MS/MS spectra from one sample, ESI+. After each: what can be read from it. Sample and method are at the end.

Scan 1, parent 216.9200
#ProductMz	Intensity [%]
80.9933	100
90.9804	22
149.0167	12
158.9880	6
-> Reads as inorganic or metal-containing ion. A better scan would help confirm this. Confidence 0.78. It comes off at 105 s.

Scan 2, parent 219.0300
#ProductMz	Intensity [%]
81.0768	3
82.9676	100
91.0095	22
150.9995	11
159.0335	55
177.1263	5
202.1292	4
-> Reads as inorganic or metal-containing ion. A better scan would help confirm this. Confidence 0.78. It comes off at 106 s.

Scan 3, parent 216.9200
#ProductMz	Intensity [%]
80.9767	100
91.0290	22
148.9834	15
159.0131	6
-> Reads as inorganic or metal-containing ion. Confidence 0.80. It comes off at 107 s.

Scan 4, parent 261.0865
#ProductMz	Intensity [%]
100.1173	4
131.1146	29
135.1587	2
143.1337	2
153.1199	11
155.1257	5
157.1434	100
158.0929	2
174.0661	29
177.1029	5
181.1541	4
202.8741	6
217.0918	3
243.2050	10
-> Tentative composition C8H18N2NaO4S+. A better scan would help confirm this. Some main peaks are unassigned, so the spectrum may be mixed. It comes off at 107 s.

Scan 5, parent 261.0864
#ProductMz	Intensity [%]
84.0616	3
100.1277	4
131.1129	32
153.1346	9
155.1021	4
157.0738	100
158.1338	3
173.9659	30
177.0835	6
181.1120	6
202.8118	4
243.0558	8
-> [M+Na]+ of C8H18N2O4S, probably 4-(2-Hydroxyethyl)-1-piperazineethanesulfonic acid, O=S(=O)(O)CCN1CCN(CCO)CC1. A better scan would help confirm this. Confidence 0.88. It comes off at 107 s.
Possible structures for C8H18N2O4S [M+Na]+ (probability): 4-(2-Hydroxyethyl)-1-piperazineethanesulfonic acid, O=S(=O)(O)CCN1CCN(CCO)CC1 (88%); none of these (12%)

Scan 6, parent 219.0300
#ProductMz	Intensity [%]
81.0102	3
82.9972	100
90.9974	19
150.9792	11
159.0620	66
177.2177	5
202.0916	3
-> Reads as inorganic or metal-containing ion. A better scan would help confirm this. Confidence 0.78. It comes off at 107 s.

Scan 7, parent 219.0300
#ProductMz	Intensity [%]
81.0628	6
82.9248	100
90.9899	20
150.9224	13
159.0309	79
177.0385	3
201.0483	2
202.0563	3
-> Reads as inorganic or metal-containing ion. A better scan would help confirm this. Confidence 0.78. It comes off at 108 s.

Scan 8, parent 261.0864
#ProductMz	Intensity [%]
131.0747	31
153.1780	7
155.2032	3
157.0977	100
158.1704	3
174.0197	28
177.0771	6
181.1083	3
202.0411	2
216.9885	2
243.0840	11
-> [M+Na]+ of C8H18N2O4S, probably 4-(2-Hydroxyethyl)-1-piperazineethanesulfonic acid, O=S(=O)(O)CCN1CCN(CCO)CC1. Likely class: Diazinanes. A better scan would help confirm this. Confidence 0.89. It comes off at 109 s.
Peak assignments: 157.0977 C7H13N2O2+ (loss of CH5NaO2S); 174.0197 C4H9NNaO3S+ (loss of C4H9NO)
Possible structures for C8H18N2O4S [M+Na]+ (probability): 4-(2-Hydroxyethyl)-1-piperazineethanesulfonic acid, O=S(=O)(O)CCN1CCN(CCO)CC1 (89%); none of these (11%)

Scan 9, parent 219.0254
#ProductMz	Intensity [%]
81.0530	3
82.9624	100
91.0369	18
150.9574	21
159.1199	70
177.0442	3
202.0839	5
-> Reads as inorganic or metal-containing ion. A better scan would help confirm this. Confidence 0.78. It comes off at 109 s.

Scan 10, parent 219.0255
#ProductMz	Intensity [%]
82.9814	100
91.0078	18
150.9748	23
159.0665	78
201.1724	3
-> Reads as inorganic or metal-containing ion. A better scan would help confirm this. Confidence 0.78. It comes off at 110 s.

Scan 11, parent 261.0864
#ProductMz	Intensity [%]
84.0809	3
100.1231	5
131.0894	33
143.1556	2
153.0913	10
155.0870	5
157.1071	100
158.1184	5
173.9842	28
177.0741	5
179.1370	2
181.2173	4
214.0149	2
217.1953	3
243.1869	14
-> Ion formula C8H18N2NaO4S+; adduct and structure open. A better scan would help confirm this. It comes off at 110 s.

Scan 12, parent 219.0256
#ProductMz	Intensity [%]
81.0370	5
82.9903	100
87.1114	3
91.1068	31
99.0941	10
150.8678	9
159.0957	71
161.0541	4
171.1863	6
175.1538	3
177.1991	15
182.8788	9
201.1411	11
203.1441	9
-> Reads as inorganic or metal-containing ion. A better scan would help confirm this. Confidence 0.77. It comes off at 111 s.

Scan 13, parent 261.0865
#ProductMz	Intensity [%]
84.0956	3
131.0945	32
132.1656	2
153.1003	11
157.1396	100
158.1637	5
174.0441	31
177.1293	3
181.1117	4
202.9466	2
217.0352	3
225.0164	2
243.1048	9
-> Ion formula C8H18N2NaO4S+; adduct and structure open. A better scan would help confirm this. Some main peaks are unassigned, so the spectrum may be mixed. It comes off at 111 s.

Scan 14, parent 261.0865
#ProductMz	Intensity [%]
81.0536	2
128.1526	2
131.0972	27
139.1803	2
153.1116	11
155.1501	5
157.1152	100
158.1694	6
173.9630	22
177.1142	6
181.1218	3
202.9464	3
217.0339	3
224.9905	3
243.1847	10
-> Ion formula C8H18N2NaO4S+; adduct and structure open. A better scan would help confirm this. It comes off at 112 s.

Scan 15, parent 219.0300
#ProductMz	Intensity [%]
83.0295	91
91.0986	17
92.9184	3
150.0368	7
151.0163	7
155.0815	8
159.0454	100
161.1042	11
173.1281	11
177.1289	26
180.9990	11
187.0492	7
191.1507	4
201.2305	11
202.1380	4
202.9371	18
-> Reads as inorganic or metal-containing ion. A better scan would help confirm this. Confidence 0.78. It comes off at 112 s.

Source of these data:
Source: Homo sapiens
Instrument: LTQ Orbitrap Velos (Thermo Scientific)
Preparation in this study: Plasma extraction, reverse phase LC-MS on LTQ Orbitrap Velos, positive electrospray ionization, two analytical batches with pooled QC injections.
Material: maternal plasma
Title: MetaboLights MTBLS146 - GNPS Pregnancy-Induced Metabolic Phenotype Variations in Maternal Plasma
Tags: Homo sapiens
Accession: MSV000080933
